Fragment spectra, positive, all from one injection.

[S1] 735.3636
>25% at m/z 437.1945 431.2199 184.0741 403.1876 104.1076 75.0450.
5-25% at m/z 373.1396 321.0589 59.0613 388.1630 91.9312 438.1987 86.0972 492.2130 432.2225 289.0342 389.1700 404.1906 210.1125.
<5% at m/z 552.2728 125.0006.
Small ions: 104.1076 C5H14NO+, 86.0972 C5H12N+, 75.0450 C3H7O2+, 59.0613 C2H7N2+. Observed at 2.0 min.

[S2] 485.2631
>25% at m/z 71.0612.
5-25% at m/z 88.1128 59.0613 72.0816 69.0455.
Small ions: 88.1128 C5H14N+, 72.0816 C4H10N+, 71.0612 C3H7N2+, 69.0455 C3H5N2+, 59.0613 C2H7N2+. Observed at 2.0 min.

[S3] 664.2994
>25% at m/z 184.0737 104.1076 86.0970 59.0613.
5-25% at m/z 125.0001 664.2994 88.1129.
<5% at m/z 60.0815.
Small ions: 104.1076 C5H14NO+, 88.1129 C5H14N+, 86.0970 C5H12N+, 59.0613 C2H7N2+. Observed at 2.1 min.

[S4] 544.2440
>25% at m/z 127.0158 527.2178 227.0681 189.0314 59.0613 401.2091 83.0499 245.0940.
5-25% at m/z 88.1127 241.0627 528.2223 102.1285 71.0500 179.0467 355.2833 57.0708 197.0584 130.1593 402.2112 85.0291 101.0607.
Tentative composition C22H44NO10P2+. Another ion of the same compound would help confirm this. (p = 0.82). Observed at 2.2 min.
Peak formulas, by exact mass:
57.0708: C4H9+
71.0500: C4H7O+
83.0499: C5H7O+
85.0291: C4H5O2+
101.0607: C5H9O2+
127.0158: C2H8O4P+
179.0467: C6H12O4P+
189.0314: C7H10O4P+
197.0584: C6H14O5P+
227.0681: C7H16O6P+
241.0627: C11H14O4P+
245.0940: C11H18O4P+
401.2091: C20H34O6P+
527.2178: C22H41O10P2+ (NH3 lost)

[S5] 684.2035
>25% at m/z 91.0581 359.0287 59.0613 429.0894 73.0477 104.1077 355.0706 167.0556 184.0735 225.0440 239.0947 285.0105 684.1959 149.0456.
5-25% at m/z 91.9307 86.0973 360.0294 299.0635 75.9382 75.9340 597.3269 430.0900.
Likely siloxane background ion. (p = 0.95). Observed at 3.2 min.

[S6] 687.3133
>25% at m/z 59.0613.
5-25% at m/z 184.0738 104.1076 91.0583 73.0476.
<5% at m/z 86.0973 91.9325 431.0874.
Small ions: 104.1076 C5H14NO+, 59.0613 C2H7N2+. Observed at 3.2 min.

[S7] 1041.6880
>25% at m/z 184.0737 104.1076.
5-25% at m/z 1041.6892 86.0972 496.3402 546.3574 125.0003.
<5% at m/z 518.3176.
Small ions: 104.1076 C5H14NO+, 86.0972 C5H12N+. Observed at 3.6 min.

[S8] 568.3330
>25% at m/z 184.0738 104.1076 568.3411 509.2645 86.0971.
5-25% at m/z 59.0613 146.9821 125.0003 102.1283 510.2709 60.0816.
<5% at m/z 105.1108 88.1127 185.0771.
Tentative composition C28H52NNaO7P+. Class: Glycerophospholipids. (p = 0.77). Observed at 3.6 min.
Peak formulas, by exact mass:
60.0816: C3H10N+
86.0971: C5H12N+
88.1127: C5H14N+
102.1283: C6H16N+
104.1076: C5H14NO+
146.9821: C2H5NaO4P+
509.2645: C25H43NaO7P+ (C3H9N lost)
568.3411: precursor

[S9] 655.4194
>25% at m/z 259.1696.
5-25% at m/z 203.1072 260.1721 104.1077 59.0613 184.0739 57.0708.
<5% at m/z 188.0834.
Small ions: 104.1077 C5H14NO+, 59.0613 C2H7N2+, 57.0708 C4H9+. Observed at 3.7 min.

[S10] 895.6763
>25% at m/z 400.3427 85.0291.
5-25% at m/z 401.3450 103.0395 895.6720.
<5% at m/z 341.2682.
Small ions: 103.0395 C4H7O3+, 85.0291 C4H5O2+. Observed at 3.8 min.

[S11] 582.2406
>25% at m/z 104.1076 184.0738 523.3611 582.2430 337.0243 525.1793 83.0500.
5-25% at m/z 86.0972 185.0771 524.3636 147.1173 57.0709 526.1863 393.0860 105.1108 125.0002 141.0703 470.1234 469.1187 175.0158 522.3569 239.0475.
Small ions: 147.1173 C11H15+, 141.0703 C11H9+, 104.1076 C5H14NO+, 86.0972 C5H12N+, 57.0709 C4H9+. Observed at 4.1 min.

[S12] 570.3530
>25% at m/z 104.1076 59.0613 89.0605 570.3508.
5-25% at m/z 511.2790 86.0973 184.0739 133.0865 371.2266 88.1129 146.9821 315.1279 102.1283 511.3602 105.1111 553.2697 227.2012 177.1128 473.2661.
C28H54NNaO7P+; most likely C28H54NO7P as [M+Na]+. No structure assigned. Class: Glycerophospholipids. (p = 0.86). Observed at 4.3 min.
Peak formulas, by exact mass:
86.0973: C5H12N+
88.1129: C5H14N+
102.1283: C6H16N+
104.1076: C5H14NO+
146.9821: C2H5NaO4P+
227.2012: C14H27O2+
371.2266: C19H34NO4P+•
511.2790: C25H45NaO7P+ (C3H9N lost)
570.3508: precursor

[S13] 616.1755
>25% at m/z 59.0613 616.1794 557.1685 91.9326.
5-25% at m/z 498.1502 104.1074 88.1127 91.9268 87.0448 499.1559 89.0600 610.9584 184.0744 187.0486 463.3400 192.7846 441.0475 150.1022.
Small ions: 104.1074 C5H14NO+, 89.0600 C4H9O2+, 88.1127 C5H14N+, 87.0448 C4H7O2+, 59.0613 C2H7N2+. Observed at 4.5 min.

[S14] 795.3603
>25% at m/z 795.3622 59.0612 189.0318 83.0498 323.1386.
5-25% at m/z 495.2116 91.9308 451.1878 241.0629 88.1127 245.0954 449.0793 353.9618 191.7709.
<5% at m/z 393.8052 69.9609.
Small ions: 88.1127 C5H14N+, 59.0612 C2H7N2+. Observed at 4.5 min.

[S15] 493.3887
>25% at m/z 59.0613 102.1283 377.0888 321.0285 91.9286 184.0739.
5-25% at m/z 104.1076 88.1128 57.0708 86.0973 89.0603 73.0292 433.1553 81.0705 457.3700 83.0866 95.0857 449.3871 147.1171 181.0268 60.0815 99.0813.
Small ions: 147.1171 C11H15+, 104.1076 C5H14NO+, 102.1283 C6H16N+, 95.0857 C7H11+, 89.0603 C4H9O2+, 88.1128 C5H14N+, 86.0973 C5H12N+, 83.0866 C6H11+, 81.0705 C6H9+, 73.0292 C3H5O2+, 60.0815 C3H10N+, 59.0613 C2H7N2+, 57.0708 C4H9+. Observed at 4.7 min.

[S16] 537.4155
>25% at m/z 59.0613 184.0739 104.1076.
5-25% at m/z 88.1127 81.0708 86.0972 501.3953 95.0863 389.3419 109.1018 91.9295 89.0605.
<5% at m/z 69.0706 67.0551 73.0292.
Neutral losses: 2 H2O to 501.3953. Small ions: 109.1018 C8H13+, 104.1076 C5H14NO+, 95.0863 C7H11+, 89.0605 C4H9O2+, 88.1127 C5H14N+, 86.0972 C5H12N+, 81.0708 C6H9+, 59.0613 C2H7N2+. Observed at 4.7 min.

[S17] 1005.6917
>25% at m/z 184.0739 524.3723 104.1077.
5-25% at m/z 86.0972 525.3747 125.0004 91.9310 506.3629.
Small ions: 104.1077 C5H14NO+, 86.0972 C5H12N+. Observed at 5.0 min.

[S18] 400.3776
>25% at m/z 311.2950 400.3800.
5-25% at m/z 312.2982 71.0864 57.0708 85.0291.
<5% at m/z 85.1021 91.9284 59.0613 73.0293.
C24H50NO3+; most likely C24H50NO3 as [M]+. No structure assigned. (p = 0.81). Observed at 5.1 min.
Peak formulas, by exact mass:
57.0708: C4H9+
71.0864: C5H11+
73.0293: C3H5O2+
85.0291: C4H5O2+
85.1021: C6H13+
311.2950: C20H39O2+ (C4H11NO lost)
400.3800: precursor
Structure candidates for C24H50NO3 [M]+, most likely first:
2-hydroxyethyl-dimethyl-(2-octadecanoyloxyethyl)azanium, CCCCCCCCCCCCCCCCCC(=O)OCC[N+](C)(C)CCO (0.49)
something else (0.51)

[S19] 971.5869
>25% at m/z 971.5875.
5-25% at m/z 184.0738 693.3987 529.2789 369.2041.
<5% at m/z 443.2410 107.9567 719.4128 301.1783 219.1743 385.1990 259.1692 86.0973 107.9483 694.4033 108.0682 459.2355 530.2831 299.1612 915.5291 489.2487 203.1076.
Neutral losses: C4H8 to 915.5291. Small ions: 86.0973 C5H12N+. Observed at 5.6 min.

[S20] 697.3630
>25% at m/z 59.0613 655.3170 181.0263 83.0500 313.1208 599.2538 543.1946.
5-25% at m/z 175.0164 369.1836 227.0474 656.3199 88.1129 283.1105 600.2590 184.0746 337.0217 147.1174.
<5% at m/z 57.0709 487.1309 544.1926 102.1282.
Neutral losses: C3H6 to 655.3170. Small ions: 147.1174 C11H15+, 88.1129 C5H14N+, 59.0613 C2H7N2+. Observed at 5.6 min.

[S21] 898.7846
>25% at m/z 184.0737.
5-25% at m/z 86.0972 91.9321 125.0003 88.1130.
Small ions: 88.1130 C5H14N+, 86.0972 C5H12N+. Observed at 5.6 min.

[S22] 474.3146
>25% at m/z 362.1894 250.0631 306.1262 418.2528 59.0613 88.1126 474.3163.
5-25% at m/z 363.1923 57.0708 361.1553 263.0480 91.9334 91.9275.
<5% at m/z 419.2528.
Tentative composition C28H45NO3P+. Class: Benzene and substituted derivatives. (p = 0.72). Observed at 5.7 min.
Peak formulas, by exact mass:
57.0708: C4H9+
88.1126: C5H14N+
250.0631: C12H13NO3P+
306.1262: C16H21NO3P+
362.1894: C20H29NO3P+
418.2528: C24H37NO3P+ (C4H8 lost)
474.3163: precursor
Structure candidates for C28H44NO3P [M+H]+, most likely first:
CC(C)(C)c1ccc(OP(N)(=O)Oc2ccc(C(C)(C)C)cc2C(C)(C)C)c(C(C)(C)C)c1 (in silico) (0.18)
something else (0.82)

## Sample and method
Organism: Homo sapiens
Instrument: Q-Exactive
Preparation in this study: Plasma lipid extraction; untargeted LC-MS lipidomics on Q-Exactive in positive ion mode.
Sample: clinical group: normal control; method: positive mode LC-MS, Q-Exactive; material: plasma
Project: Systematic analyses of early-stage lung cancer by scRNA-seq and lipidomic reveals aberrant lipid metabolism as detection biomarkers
